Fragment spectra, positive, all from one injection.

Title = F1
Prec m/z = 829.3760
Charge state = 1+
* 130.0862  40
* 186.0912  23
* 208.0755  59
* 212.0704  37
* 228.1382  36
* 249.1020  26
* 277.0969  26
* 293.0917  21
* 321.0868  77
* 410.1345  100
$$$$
Small ions: 130.0862 C6H12NO2+. tR 5.6 min.

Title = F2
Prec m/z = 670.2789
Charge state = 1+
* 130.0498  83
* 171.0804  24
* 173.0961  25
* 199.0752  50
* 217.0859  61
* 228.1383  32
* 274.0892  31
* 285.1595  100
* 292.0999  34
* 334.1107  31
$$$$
Small ions: 130.0498 C5H8NO3+. tR 5.4 min.

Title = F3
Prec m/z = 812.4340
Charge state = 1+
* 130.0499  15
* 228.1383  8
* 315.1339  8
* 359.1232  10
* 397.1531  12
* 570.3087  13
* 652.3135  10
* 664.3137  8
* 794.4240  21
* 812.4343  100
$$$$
Neutral losses: H2O to 794.4240. Small ions: 130.0499 C5H8NO3+. tR 5.1 min.

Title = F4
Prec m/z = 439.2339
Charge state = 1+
* 185.0709  33 C11H9N2O+
* 198.1277  22 C14H16N+
* 200.1069  47 C13H14NO+
* 213.1385  26 C14H17N2+
* 214.1226  34 C14H16NO+
* 223.1229  32 C15H15N2+
* 241.1335  37 C15H17N2O+
* 259.1441  100 C15H19N2O2+
* 334.1423  14 C19H18N4O2+•
* 403.2130  17 C24H27N4O2+
$$$$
Tentative composition C24H31N4O4+. tR 5.2 min.

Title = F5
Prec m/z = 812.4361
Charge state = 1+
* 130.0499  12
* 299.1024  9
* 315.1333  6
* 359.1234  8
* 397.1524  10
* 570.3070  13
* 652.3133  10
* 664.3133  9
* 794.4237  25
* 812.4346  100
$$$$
Small ions: 130.0499 C5H8NO3+. tR 5.1 min.

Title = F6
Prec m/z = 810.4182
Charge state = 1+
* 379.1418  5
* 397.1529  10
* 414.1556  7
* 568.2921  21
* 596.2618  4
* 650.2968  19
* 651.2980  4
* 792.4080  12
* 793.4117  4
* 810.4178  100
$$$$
Neutral losses: H2O to 792.4080. tR 5.3 min.

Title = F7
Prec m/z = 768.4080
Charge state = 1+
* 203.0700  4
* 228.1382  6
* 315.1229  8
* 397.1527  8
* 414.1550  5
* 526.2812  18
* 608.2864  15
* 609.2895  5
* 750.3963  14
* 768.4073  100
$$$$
Neutral losses: H2O to 750.3963. tR 5.6 min.

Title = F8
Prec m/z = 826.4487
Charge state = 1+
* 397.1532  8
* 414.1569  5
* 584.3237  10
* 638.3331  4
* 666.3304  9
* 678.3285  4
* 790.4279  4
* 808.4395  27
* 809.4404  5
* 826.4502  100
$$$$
Neutral losses: H2O to 808.4395, 2 H2O to 790.4279. tR 5.5 min.

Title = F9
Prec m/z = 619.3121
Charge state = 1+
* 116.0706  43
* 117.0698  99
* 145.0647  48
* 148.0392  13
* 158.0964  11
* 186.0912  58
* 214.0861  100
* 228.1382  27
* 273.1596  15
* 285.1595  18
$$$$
Formula candidates: C34H43N4O7+ (score 0.17, explains 100%). Small ions: 158.0964 C11H12N+, 117.0698 C9H9+, 116.0706 C5H10NO2+. tR 5.6 min.

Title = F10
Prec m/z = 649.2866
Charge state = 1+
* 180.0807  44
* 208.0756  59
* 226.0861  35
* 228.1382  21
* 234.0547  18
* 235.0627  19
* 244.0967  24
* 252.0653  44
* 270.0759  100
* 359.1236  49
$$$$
Formula candidates: C34H41N4O9+ (score 0.09, explains 100%). tR 5.6 min.

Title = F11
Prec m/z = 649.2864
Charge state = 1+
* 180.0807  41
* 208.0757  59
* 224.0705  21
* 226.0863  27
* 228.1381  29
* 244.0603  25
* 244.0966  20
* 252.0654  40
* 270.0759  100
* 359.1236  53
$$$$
Formula candidates: C34H41N4O9+ (score 0.13, explains 100%). tR 5.7 min.

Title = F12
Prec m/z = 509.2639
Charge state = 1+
* 143.0338  27 C6H7O4+
* 145.1011  33 C11H13+
* 155.0854  28 C12H11+
* 157.1012  39 C12H13+
* 173.0960  50 C12H13O+
* 175.1117  100 C12H15O+
* 201.0907  57 C13H13O2+
* 219.1016  33 C13H15O3+
* 228.1381  38 C15H18NO+
* 273.1596  68 C16H21N2O2+
$$$$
Tentative composition C29H37N2O6+. tR 5.2 min.

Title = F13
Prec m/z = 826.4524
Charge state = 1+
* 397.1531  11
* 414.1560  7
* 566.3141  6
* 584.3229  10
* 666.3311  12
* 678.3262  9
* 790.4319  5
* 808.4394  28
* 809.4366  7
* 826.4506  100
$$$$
Neutral losses: 2 H2O to 790.4319. tR 5.5 min.

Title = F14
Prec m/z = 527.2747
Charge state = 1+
* 129.0698  26 C10H9+
* 131.0854  31 C10H11+
* 145.1011  27 C11H13+
* 157.1012  40 C12H13+
* 173.0960  49 C12H13O+
* 175.1116  100 C12H15O+
* 201.0908  58 C13H13O2+
* 219.1015  35 C13H15O3+
* 228.1382  34 C15H18NO+
* 273.1595  78 C16H21N2O2+
$$$$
Tentative composition C29H39N2O7+. tR 5.1 min.

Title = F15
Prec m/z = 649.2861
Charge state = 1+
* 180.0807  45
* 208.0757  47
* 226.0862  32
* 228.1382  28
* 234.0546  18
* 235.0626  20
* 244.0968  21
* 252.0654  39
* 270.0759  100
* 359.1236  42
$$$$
Formula candidates: C34H41N4O9+ (score 0.09, explains 100%). tR 5.5 min.

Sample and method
Source: Streptomyces sp.
Instrument: Q Exactive
Run details: method: C18 reversed phase, positive mode DDA, Q Exactive; time: 14 days; extract: methanol; material: culture extract; medium: ISP-2 agar
Project: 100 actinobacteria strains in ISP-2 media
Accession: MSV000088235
